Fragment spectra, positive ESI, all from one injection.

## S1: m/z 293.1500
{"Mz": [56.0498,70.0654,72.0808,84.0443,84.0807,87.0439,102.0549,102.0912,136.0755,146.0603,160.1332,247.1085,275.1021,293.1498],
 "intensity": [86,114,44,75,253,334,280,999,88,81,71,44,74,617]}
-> Ion formula C15H21N2O4+; adduct and structure open. This scan alone may not settle the call. RT = 28 s.
Fragment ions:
- 293.1498 C15H21N2O4+ (precursor)
- 247.1085 C13H15N2O3+ (C2H6O lost)
- 146.0603 C9H8NO+ (C6H13NO3 lost)
- 136.0755 C8H10NO+ (C7H11NO3 lost)
- 102.0912 C5H12NO+ (C10H9NO3 lost)
- 102.0549 C4H8NO2+ (C11H13NO2 lost)
- 87.0439 C4H7O2+
- 84.0807 C5H10N+
- 84.0443 C4H6NO+
- 72.0808 C4H10N+
- 70.0654 C4H8N+
- 56.0498 C3H6N+

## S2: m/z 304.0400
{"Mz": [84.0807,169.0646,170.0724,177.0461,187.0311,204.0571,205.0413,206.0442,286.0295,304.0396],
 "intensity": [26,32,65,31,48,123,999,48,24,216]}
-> Probably not a sample metabolite as such: calcium adduct ion, CaC17H12O3+. RT = 36 s

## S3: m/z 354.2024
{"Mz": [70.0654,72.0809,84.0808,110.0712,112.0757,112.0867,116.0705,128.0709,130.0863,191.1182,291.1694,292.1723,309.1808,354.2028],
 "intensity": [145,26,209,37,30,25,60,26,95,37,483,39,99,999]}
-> Tentative composition C17H28N3O5+. RT = 31 s.
Fragment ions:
- 354.2028 C17H28N3O5+ (precursor)
- 309.1808 C16H25N2O4+ (CH3NO lost)
- 291.1694 C16H23N2O3+ (CH5NO2 lost)
- 191.1182 C11H15N2O+ (C6H13NO4 lost)
- 130.0863 C6H12NO2+
- 128.0709 C6H10NO2+
- 116.0705 C5H10NO2+
- 112.0867 C5H10N3+
- 112.0757 C6H10NO+
- 110.0712 C5H8N3+
- 84.0808 C5H10N+
- 72.0809 C4H10N+
- 70.0654 C4H8N+

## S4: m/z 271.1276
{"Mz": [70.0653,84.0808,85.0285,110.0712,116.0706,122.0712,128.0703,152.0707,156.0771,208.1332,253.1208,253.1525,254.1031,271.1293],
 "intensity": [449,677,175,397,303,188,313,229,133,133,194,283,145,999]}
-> Small ions: 152.0707 C8H10NO2+, 128.0703 C6H10NO2+, 122.0712 C6H8N3+, 116.0706 C5H10NO2+, 110.0712 C5H8N3+, 85.0285 C4H5O2+, 84.0808 C5H10N+, 70.0653 C4H8N+. Possible markers: 110.0712 (histidine immonium), 84.0808 (lysine or pipecolate immonium), 70.0653 (proline immonium). RT = 27 s

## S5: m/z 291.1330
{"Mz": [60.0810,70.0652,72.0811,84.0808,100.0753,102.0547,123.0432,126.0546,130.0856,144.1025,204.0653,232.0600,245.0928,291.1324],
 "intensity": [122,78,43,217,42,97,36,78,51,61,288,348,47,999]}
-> Tentative composition C15H19N2O4+. RT = 31 s.
Fragment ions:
- 291.1324 C15H19N2O4+ (precursor)
- 245.0928 C13H13N2O3+ (C2H6O lost)
- 232.0600 C12H10NO4+ (C3H9N lost)
- 204.0653 C11H10NO3+ (C4H9NO lost)
- 144.1025 C7H14NO2+ (C8H5NO2 lost)
- 130.0856 C6H12NO2+ (C9H7NO2 lost)
- 126.0546 C6H8NO2+ (C9H11NO2 lost)
- 123.0432 C7H7O2+ (C8H12N2O2 lost)
- 102.0547 C4H8NO2+ (C11H11NO2 lost)
- 100.0753 C5H10NO+ (C10H9NO3 lost)
- 84.0808 C5H10N+
- 72.0811 C4H10N+
- 70.0652 C4H8N+
- 60.0810 C3H10N+
Possible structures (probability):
- 0.15 C[N+](C)(C)CC(=O)Oc1ccc2[nH]cc(CC(=O)O)c2c1 as [M]+ (in silico)
- 0.05 2-(butanoylamino)-3-(5-hydroxy-1H-indol-3-yl)propanoic acid, CCCC(=O)NC(Cc1c[nH]c2ccc(O)cc12)C(=O)O as [M+H]+
- 0.80 not listed

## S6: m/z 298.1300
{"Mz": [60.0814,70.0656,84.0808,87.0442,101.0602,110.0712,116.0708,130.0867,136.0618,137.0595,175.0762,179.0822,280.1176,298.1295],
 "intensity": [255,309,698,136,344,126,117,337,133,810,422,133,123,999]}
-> Small ions: 136.0618 C5H6N5+, 130.0867 C6H12NO2+, 116.0708 C5H10NO2+, 110.0712 C5H8N3+, 101.0602 C5H9O2+, 87.0442 C4H7O2+, 84.0808 C5H10N+, 70.0656 C4H8N+, 60.0814 C3H10N+. Possible markers: 136.0618 (protonated adenine), 110.0712 (histidine immonium), 84.0808 (lysine or pipecolate immonium). RT = 33 s

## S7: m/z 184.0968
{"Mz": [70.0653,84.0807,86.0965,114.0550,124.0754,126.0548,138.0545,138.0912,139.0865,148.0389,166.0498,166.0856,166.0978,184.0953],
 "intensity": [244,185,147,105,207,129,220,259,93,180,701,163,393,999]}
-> Tentative composition C9H14NO3+. RT = 30 s.
Fragment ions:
- 184.0953 C9H14NO3+ (precursor)
- 166.0856 C9H12NO2+ (H2O lost)
- 138.0912 C8H12NO+ (CH2O2 lost)
- 138.0545 C7H8NO2+ (C2H6O lost)
- 126.0548 C6H8NO2+ (C3H6O lost)
- 124.0754 C7H10NO+ (C2H4O2 lost)
- 114.0550 C5H8NO2+ (C4H6O lost)
- 86.0965 C5H12N+ (C4H2O3 lost)
- 84.0807 C5H10N+ (C4H4O3 lost)
- 70.0653 C4H8N+ (C5H6O3 lost)

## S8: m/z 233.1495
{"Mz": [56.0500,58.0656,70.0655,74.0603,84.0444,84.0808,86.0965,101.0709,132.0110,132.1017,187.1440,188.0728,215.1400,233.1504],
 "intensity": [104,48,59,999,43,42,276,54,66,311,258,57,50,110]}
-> Ion C10H21N2O4+, likely [M+H]+ of C10H20N2O4; structure open. Class: Carboxylic acids and derivatives. RT = 33 s.
Fragment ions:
- 233.1504 C10H21N2O4+ (precursor)
- 187.1440 C9H19N2O2+ (CH2O2 lost)
- 132.1017 C6H14NO2+ (C4H7NO2 lost)
- 101.0709 C4H9N2O+ (C6H12O3 lost)
- 86.0965 C5H12N+ (C5H9NO4 lost)
- 84.0808 C5H10N+ (C5H11NO4 lost)
- 84.0444 C4H6NO+ (C6H15NO3 lost)
- 74.0603 C3H8NO+ (C7H13NO3 lost)
- 70.0655 C4H8N+ (C6H13NO4 lost)
- 58.0656 C3H8N+ (C7H13NO4 lost)
- 56.0500 C3H6N+ (C7H15NO4 lost)
Possible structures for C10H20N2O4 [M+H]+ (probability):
- 0.30 Threonylleucine, CC(C)CC(NC(=O)C(N)C(C)O)C(=O)O
- 0.10 Thr-Ile, CCC(C)C(NC(=O)C(N)C(C)O)C(=O)O
- 0.60 not listed

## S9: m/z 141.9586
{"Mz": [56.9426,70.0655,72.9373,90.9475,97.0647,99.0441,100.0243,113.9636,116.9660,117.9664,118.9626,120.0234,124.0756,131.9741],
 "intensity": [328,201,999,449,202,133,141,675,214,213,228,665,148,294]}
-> Likely inorganic or metal-containing ion. RT = 36 s

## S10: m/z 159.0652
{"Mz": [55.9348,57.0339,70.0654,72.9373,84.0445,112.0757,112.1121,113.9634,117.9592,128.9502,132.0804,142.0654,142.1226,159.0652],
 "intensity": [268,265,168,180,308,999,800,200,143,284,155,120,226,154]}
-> Small ions: 84.0445 C4H6NO+, 57.0339 C3H5O+. Possible markers: 84.0445 (glutamate or glutamine fragment). RT = 34 s

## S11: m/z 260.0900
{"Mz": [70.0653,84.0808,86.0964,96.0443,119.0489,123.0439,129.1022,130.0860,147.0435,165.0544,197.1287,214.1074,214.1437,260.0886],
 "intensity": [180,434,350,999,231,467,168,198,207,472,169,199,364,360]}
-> Tentative composition C14H14NO4+. RT = 32 s.
Fragment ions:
- 260.0886 C14H14NO4+ (precursor)
- 165.0544 C9H9O3+ (C5H5NO lost)
- 147.0435 C9H7O2+ (C5H7NO2 lost)
- 123.0439 C7H7O2+ (C7H7NO2 lost)
- 119.0489 C8H7O+ (C6H7NO3 lost)
- 96.0443 C5H6NO+ (C9H8O3 lost)
- 70.0653 C4H8N+ (C10H6O4 lost)
Possible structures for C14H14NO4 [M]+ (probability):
- 0.12 O=C(O)C(Cc1ccc(O)cc1)[n+]1cccc(O)c1 (in silico)
- 0.88 not listed

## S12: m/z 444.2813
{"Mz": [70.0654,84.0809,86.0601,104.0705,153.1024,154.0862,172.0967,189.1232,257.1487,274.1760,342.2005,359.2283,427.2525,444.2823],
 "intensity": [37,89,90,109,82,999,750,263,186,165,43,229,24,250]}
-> Candidate ion formulas, none certain: C20H38N5O6+ (score 0.58, explains 88%). The first would be C20H37N5O6 as [M+H]+. Under C20H38N5O6+: fragments: 359.2283 C16H31N4O5+, 274.1760 C12H24N3O4+, 257.1487 C12H21N2O4+, 189.1232 C8H17N2O3+, 172.0967 C8H14NO3+, 154.0862 C8H12NO2+, 153.1024 C8H13N2O+, 104.0705 C4H10NO2+, 86.0601 C4H8NO+, 84.0809 C5H10N+. RT = 31 s

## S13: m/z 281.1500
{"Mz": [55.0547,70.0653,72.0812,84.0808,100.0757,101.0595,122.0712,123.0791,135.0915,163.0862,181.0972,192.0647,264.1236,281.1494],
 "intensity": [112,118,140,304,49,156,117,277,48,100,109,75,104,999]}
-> Tentative composition C14H21N2O4+. RT = 33 s.
Fragment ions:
- 281.1494 C14H21N2O4+ (precursor)
- 264.1236 C14H18NO4+ (NH3 lost)
- 192.0647 C10H10NO3+ (C4H11NO lost)
- 181.0972 C9H13N2O2+ (C5H8O2 lost)
- 163.0862 C9H11N2O+ (C5H10O3 lost)
- 135.0915 C8H11N2+ (C6H10O4 lost)
- 101.0595 C5H9O2+ (C9H12N2O2 lost)
- 100.0757 C5H10NO+ (C9H11NO3 lost)
- 84.0808 C5H10N+ (C9H11NO4 lost)
- 72.0812 C4H10N+
- 70.0653 C4H8N+
- 55.0547 C4H7+
Possible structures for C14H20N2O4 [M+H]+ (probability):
- 0.21 2-(5-aminopentanoylamino)-3-(4-hydroxyphenyl)propanoic acid, NCCCCC(=O)NC(Cc1ccc(O)cc1)C(=O)O
- 0.15 Val-Tyr, CC(C)C(N)C(=O)NC(Cc1ccc(O)cc1)C(=O)O
- 0.64 not listed

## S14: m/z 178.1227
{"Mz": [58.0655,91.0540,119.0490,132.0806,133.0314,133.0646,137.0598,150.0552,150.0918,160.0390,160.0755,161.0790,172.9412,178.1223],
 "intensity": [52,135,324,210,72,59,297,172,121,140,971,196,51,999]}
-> Ion formula C11H16NO+; adduct and structure open. This scan alone may not settle the call. RT = 36 s

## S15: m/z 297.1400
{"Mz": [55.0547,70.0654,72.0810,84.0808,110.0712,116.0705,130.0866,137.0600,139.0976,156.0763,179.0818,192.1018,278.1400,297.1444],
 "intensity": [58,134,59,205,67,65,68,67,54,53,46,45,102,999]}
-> Small ions: 130.0866 C6H12NO2+, 116.0705 C5H10NO2+, 84.0808 C5H10N+, 72.0810 C4H10N+, 70.0654 C4H8N+, 55.0547 C4H7+. Possible markers: 84.0808 (lysine or pipecolate immonium), 70.0654 (proline immonium). RT = 35 s

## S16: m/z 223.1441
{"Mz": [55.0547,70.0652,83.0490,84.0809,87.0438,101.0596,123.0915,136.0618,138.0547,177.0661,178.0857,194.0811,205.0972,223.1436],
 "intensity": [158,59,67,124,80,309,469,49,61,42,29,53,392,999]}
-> Tentative composition C12H19N2O2+. RT = 30 s.
Fragment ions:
- 223.1436 C12H19N2O2+ (precursor)
- 178.0857 C10H12NO2+ (C2H7N lost)
- 138.0547 C7H8NO2+ (C5H11N lost)
- 123.0915 C7H11N2+ (C5H8O2 lost)
- 101.0596 C5H9O2+ (C7H10N2 lost)
- 87.0438 C4H7O2+ (C8H12N2 lost)
- 84.0809 C5H10N+ (C7H9NO2 lost)
- 83.0490 C5H7O+ (C7H12N2O lost)
- 70.0652 C4H8N+ (C8H11NO2 lost)
- 55.0547 C4H7+ (C8H12N2O2 lost)

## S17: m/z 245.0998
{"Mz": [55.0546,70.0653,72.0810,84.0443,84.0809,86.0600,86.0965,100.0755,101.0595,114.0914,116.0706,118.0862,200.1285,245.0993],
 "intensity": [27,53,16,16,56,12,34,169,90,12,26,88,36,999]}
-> Small ions: 116.0706 C5H10NO2+, 114.0914 C6H12NO+, 101.0595 C5H9O2+, 100.0755 C5H10NO+, 86.0965 C5H12N+, 86.0600 C4H8NO+, 84.0809 C5H10N+, 84.0443 C4H6NO+, 72.0810 C4H10N+, 70.0653 C4H8N+, 55.0546 C4H7+. Possible markers: 86.0965 (leucine or isoleucine immonium), 84.0809 (lysine or pipecolate immonium), 70.0653 (proline immonium). RT = 32 s

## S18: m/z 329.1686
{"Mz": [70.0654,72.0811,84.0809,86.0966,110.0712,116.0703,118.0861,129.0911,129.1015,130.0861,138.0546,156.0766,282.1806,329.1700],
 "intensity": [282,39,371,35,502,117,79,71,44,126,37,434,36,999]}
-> Small ions: 156.0766 C6H10N3O2+, 138.0546 C7H8NO2+, 130.0861 C6H12NO2+, 129.0911 C7H13O2+, 118.0861 C5H12NO2+, 116.0703 C5H10NO2+, 110.0712 C5H8N3+, 86.0966 C5H12N+, 84.0809 C5H10N+, 72.0811 C4H10N+, 70.0654 C4H8N+. Possible markers: 110.0712 (histidine immonium), 84.0809 (lysine or pipecolate immonium), 70.0654 (proline immonium). RT = 28 s

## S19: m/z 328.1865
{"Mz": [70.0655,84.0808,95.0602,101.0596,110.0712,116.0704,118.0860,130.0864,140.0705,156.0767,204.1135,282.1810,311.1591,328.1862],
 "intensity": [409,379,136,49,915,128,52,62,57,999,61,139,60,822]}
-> Tentative composition C15H26N3O5+. RT = 28 s.
Fragment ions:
- 328.1862 C15H26N3O5+ (precursor)
- 311.1591 C15H23N2O5+ (NH3 lost)
- 282.1810 C14H24N3O3+ (CH2O2 lost)
- 156.0767 C6H10N3O2+ (C9H16O3 lost)
- 140.0705 C7H10NO2+ (C8H16N2O3 lost)
- 130.0864 C6H12NO2+ (C9H14N2O3 lost)
- 118.0860 C5H12NO2+
- 116.0704 C5H10NO2+
- 110.0712 C5H8N3+
- 101.0596 C5H9O2+
- 95.0602 C5H7N2+
- 84.0808 C5H10N+
- 70.0655 C4H8N+

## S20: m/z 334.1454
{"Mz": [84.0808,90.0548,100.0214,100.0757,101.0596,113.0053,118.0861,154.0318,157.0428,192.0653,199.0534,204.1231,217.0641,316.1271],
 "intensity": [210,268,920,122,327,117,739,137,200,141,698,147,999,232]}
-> Small ions: 118.0861 C5H12NO2+, 101.0596 C5H9O2+, 100.0757 C5H10NO+, 90.0548 C3H8NO2+, 84.0808 C5H10N+. Possible markers: 84.0808 (lysine or pipecolate immonium). RT = 28 s

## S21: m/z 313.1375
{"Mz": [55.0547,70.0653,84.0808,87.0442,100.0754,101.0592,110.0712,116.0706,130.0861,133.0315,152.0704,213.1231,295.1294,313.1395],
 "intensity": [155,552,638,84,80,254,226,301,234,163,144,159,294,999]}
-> Tentative composition C14H21N2O6+. RT = 28 s.
Fragment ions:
- 313.1395 C14H21N2O6+ (precursor)
- 295.1294 C14H19N2O5+ (H2O lost)
- 213.1231 C10H17N2O3+ (C4H4O3 lost)
- 152.0704 C8H10NO2+ (C6H11NO4 lost)
- 130.0861 C6H12NO2+ (C8H9NO4 lost)
- 116.0706 C5H10NO2+ (C9H11NO4 lost)
- 101.0592 C5H9O2+
- 100.0754 C5H10NO+
- 87.0442 C4H7O2+
- 84.0808 C5H10N+
- 70.0653 C4H8N+
- 55.0547 C4H7+
Possible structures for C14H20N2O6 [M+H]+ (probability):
- 0.12 O=C(O)CCC(=O)N1CCCC1C(=O)N1CCCC1C(=O)O (in silico)
- 0.88 not listed

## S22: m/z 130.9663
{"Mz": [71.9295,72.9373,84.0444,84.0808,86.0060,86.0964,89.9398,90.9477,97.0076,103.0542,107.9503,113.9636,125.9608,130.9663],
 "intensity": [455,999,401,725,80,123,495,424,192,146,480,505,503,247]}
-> Likely inorganic or metal-containing ion. RT = 34 s

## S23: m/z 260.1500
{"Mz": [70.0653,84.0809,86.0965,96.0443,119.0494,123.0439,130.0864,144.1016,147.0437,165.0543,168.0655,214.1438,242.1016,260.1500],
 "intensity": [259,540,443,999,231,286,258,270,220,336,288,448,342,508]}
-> Tentative composition C12H22NO5+. This scan alone may not settle the call. RT = 30 s.
Fragment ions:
- 260.1500 C12H22NO5+ (precursor)
- 214.1438 C11H20NO3+ (CH2O2 lost)
- 165.0543 C9H9O3+ (C3H13NO2 lost)
- 147.0437 C9H7O2+ (C3H15NO3 lost)
- 144.1016 C7H14NO2+ (C5H8O3 lost)
- 130.0864 C6H12NO2+ (C6H10O3 lost)
- 123.0439 C7H7O2+ (C5H15NO3 lost)
- 119.0494 C8H7O+ (C4H15NO4 lost)
- 96.0443 C5H6NO+ (C7H16O4 lost)
- 86.0965 C5H12N+ (C7H10O5 lost)
- 84.0809 C5H10N+ (C7H12O5 lost)
- 70.0653 C4H8N+ (C8H14O5 lost)

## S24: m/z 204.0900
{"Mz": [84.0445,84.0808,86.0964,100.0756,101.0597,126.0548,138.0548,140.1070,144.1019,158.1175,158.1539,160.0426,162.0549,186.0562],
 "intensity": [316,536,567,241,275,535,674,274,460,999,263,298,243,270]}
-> Small ions: 140.1070 C8H14NO+, 138.0548 C7H8NO2+, 100.0756 C5H10NO+, 86.0964 C5H12N+, 84.0808 C5H10N+, 84.0445 C4H6NO+. Possible markers: 86.0964 (leucine or isoleucine immonium), 84.0808 (lysine or pipecolate immonium), 84.0445 (glutamate or glutamine fragment). RT = 27 s

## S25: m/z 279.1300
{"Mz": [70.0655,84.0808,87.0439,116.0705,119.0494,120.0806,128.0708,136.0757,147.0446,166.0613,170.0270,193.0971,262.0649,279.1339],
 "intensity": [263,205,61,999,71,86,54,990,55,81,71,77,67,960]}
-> Small ions: 136.0757 C8H10NO+, 128.0708 C6H10NO2+, 120.0806 C8H10N+, 116.0705 C5H10NO2+, 87.0439 C4H7O2+, 84.0808 C5H10N+, 70.0655 C4H8N+. Possible markers: 136.0757 (tyrosine immonium), 84.0808 (lysine or pipecolate immonium), 70.0655 (proline immonium). Candidate ion formulas, none certain: C9H19N4O6+ (score 0.14, explains 76%). RT = 37 s

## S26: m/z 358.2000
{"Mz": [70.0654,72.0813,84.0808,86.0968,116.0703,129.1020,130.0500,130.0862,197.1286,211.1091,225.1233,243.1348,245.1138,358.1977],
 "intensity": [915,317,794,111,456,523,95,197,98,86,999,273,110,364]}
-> Small ions: 130.0862 C6H12NO2+, 130.0500 C5H8NO3+, 129.1020 C6H13N2O+, 116.0703 C5H10NO2+, 86.0968 C5H12N+, 84.0808 C5H10N+, 72.0813 C4H10N+, 70.0654 C4H8N+. Possible markers: 84.0808 (lysine or pipecolate immonium), 70.0654 (proline immonium). RT = 31 s

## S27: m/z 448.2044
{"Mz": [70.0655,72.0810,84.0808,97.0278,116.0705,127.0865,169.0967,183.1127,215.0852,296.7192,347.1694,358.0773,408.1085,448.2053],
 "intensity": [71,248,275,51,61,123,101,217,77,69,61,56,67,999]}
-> Small ions: 127.0865 C6H11N2O+, 116.0705 C5H10NO2+, 84.0808 C5H10N+, 72.0810 C4H10N+, 70.0655 C4H8N+. Possible markers: 84.0808 (lysine or pipecolate immonium), 70.0655 (proline immonium). Candidate ion formulas, none certain: C26H30N3O2S+ (score 0.44, explains 74%). RT = 33 s

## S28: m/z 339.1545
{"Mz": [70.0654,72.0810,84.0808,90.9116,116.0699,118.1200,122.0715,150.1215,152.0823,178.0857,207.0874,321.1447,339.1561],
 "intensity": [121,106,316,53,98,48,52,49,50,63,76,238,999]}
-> Tentative composition C16H23N2O6+. RT = 34 s.
Fragment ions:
- 339.1561 C16H23N2O6+ (precursor)
- 321.1447 C16H21N2O5+ (H2O lost)
- 178.0857 C10H12NO2+ (C6H11NO4 lost)
- 152.0823 C9H12O2+•
- 116.0699 C5H10NO2+
- 84.0808 C5H10N+
- 72.0810 C4H10N+
- 70.0654 C4H8N+
Possible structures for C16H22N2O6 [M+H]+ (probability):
- 0.44 Nicotine glucuronide, CN1CCCC1c1ccc[n+](C2OC(C(=O)[O-])C(O)C(O)C2O)c1
- 0.14 O=C(O)C1CCCN1C(=O)CC=CCC(=O)N1CCCC1C(=O)O
- 0.42 not listed

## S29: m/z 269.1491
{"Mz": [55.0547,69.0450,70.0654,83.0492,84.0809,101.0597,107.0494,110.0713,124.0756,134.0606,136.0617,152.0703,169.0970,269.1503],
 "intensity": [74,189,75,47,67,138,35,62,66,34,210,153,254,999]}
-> [M+H]+ of C13H20N2O4; best candidate, uncertain: Cc1ncc(CO)c(CNC(C(=O)O)C(C)C)c1O. This scan alone may not settle the call. RT = 29 s.
Fragment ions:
- 269.1503 C13H21N2O4+ (precursor)
- 169.0970 C8H13N2O2+ (C5H8O2 lost)
- 152.0703 C8H10NO2+ (C5H11NO2 lost)
- 134.0606 C8H8NO+ (C5H13NO3 lost)
- 124.0756 C7H10NO+ (C6H11NO3 lost)
- 107.0494 C7H7O+ (C6H14N2O3 lost)
- 101.0597 C5H9O2+ (C8H12N2O2 lost)
- 84.0809 C5H10N+ (C8H11NO4 lost)
- 83.0492 C5H7O+ (C8H14N2O3 lost)
- 70.0654 C4H8N+ (C9H13NO4 lost)
- 69.0450 C3H5N2+
- 55.0547 C4H7+
Possible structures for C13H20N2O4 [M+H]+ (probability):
- 0.51 Cc1ncc(CO)c(CNC(C(=O)O)C(C)C)c1O
- 0.49 not listed

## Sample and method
Source: Mus musculus
Instrument: Q Exactive
Preparation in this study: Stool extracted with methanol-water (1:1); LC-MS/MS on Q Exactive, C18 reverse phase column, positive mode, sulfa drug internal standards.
Time: surgery
Treatment: BBS (control)
Sleep: sleep deprivation
Latitude and longitude as deposited: 42.06 N, 87.67 W
Method: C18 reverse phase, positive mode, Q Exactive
Material: stool
Strain: C57BL/6N
Extract: methanol-water (1:1)
Title: ONR Primary - Stool
Keywords: sleep, GNPS, ONR, Stool, Metabolomics
